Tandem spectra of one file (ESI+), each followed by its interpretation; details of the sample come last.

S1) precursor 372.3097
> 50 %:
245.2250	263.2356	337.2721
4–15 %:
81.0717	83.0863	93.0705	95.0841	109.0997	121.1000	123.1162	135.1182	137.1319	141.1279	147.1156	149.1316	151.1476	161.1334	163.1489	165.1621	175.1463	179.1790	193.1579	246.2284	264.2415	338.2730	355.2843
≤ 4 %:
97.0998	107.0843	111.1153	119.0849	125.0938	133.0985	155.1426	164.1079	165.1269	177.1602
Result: Tentative composition C21H42NO4+. This ion alone may not settle the call. Retention time: 540 s.
Peaks:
- m/z 83.0863 C6H11+
- m/z 93.0705 C7H9+
- m/z 137.1319 C10H17+
- m/z 141.1279 C9H17O+
- m/z 147.1156 C11H15+
- m/z 151.1476 C11H19+
- m/z 179.1790 C13H23+
- m/z 193.1579 C13H21O+
- m/z 245.2250 C18H29+
- m/z 263.2356 C18H31O+
- m/z 337.2721 C21H37O3+ (loss of H2O + NH3)
- m/z 355.2843 C21H39O4+ (loss of NH3)

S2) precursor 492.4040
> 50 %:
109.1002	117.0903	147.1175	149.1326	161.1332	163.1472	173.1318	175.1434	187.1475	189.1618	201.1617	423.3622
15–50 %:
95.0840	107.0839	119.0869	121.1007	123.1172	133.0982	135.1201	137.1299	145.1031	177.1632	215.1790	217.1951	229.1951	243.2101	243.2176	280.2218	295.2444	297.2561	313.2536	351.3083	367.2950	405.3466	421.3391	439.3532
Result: Tentative composition C30H54NO4+. Retention time: 544 s.

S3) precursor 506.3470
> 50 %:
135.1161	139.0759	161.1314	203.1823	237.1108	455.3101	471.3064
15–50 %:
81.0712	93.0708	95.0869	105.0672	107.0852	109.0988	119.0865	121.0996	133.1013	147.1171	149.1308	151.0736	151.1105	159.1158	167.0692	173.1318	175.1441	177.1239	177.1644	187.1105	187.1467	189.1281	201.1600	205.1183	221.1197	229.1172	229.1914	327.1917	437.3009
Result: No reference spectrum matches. No confident formula. Low-mass fragments fit 173.1318 C13H17+, 147.1171 C11H15+, 107.0852 C8H11+. Retention time: 546 s.

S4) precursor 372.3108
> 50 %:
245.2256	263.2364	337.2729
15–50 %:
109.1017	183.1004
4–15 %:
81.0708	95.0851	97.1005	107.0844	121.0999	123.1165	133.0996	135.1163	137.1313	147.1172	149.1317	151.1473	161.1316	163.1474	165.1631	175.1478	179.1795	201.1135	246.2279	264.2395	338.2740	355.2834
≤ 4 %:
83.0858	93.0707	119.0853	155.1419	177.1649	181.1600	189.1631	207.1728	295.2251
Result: C21H42NO4+; most likely C21H38O4 as [M+NH4]+. No structure assigned. Retention time: 548 s.
Peaks:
- m/z 95.0851 C7H11+
- m/z 97.1005 C7H13+
- m/z 107.0844 C8H11+
- m/z 109.1017 C8H13+
- m/z 137.1313 C10H17+
- m/z 147.1172 C11H15+
- m/z 151.1473 C11H19+
- m/z 163.1474 C12H19+
- m/z 165.1631 C12H21+
- m/z 175.1478 C13H19+
- m/z 179.1795 C13H23+
- m/z 183.1004 C10H15O3+
- m/z 245.2256 C18H29+
- m/z 263.2364 C18H31O+
- m/z 337.2729 C21H37O3+ (loss of H2O + NH3)
- m/z 355.2834 C21H39O4+ (loss of NH3)

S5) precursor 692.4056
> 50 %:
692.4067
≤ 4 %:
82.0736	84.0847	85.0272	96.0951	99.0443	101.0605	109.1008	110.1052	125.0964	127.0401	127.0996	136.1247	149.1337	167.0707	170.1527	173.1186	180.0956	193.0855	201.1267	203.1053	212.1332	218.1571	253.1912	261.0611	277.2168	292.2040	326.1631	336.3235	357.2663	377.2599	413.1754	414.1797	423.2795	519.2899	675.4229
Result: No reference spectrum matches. No confident formula. Low-mass fragments fit 125.0964 C8H13O+, 109.1008 C8H13+, 99.0443 C5H7O2+. Retention time: 549 s.

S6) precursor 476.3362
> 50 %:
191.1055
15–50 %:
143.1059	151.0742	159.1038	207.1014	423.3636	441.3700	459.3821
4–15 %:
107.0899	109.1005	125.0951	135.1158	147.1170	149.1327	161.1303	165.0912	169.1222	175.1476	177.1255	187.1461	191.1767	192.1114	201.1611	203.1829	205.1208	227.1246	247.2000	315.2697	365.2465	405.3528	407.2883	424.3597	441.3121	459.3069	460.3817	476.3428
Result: Tentative composition C28H46NO5+. Retention time: 550 s.
Peaks:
- m/z 109.1005 C8H13+
- m/z 125.0951 C8H13O+
- m/z 143.1059 C8H15O2+
- m/z 147.1170 C11H15+
- m/z 151.0742 C9H11O2+
- m/z 159.1038 C11H13N+•
- m/z 165.0912 C10H13O2+
- m/z 169.1222 C10H17O2+
- m/z 175.1476 C13H19+
- m/z 191.1055 C12H15O2+
- m/z 207.1014 C12H15O3+
- m/z 365.2465 C25H33O2+

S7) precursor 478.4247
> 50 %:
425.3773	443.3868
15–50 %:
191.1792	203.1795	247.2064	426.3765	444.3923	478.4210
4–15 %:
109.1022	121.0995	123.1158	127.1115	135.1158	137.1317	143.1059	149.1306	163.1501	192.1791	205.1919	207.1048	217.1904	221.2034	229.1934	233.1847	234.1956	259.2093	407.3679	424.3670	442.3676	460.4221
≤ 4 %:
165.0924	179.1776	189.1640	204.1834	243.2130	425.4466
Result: [M+NH4]+ of C30H52O3; a weak lead is Cabraleadiol, CC(C)(O)C1CCC(C)(C2CCC3(C)C2CCC2C4(C)CCC(O)C(C)(C)C4CCC23C)O1 or something close to it. Retention time: 555 s.
Chance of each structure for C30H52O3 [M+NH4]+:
- Cabraleadiol, CC(C)(O)C1CCC(C)(C2CCC3(C)C2CCC2C4(C)CCC(O)C(C)(C)C4CCC23C)O1: 0.18
- C=C(CCC(O)C(C)(C)O)C1CCC2(C)C1CCC1C3(C)CCC(O)C(C)(C)C3CCC12C: 0.04
- Protopanaxadiol, CC(C)=CCCC(C)(O)C1CCC2(C)C1C(O)CC1C3(C)CCC(O)C(C)(C)C3CCC12C: 0.03
- not listed: 0.75
Peaks:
- m/z 127.1115 C8H15O+
- m/z 137.1317 C10H17+
- m/z 143.1059 C8H15O2+
- m/z 191.1792 C14H23+
- m/z 203.1795 C15H23+
- m/z 407.3679 C30H47+ (loss of H9NO3)
- m/z 425.3773 C30H49O+ (loss of 2 H2O + NH3)
- m/z 443.3868 C30H51O2+ (loss of H2O + NH3)
- m/z 478.4210 C30H56NO3+ (precursor)

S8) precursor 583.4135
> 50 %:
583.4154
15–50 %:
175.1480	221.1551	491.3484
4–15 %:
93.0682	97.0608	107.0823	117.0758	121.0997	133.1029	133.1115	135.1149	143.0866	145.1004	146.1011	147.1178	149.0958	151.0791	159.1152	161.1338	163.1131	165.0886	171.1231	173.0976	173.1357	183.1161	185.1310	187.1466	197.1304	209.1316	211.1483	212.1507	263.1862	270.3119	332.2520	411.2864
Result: Ion formula C40H55O3+; adduct and structure open. Retention time: 556 s.

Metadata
Sample origin: Euphorbia hirta
Mass spectrometer: Maxis II q-TOF
Preparation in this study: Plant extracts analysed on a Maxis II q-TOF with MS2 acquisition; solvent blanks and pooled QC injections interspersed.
Dataset: Various plant parts
Repository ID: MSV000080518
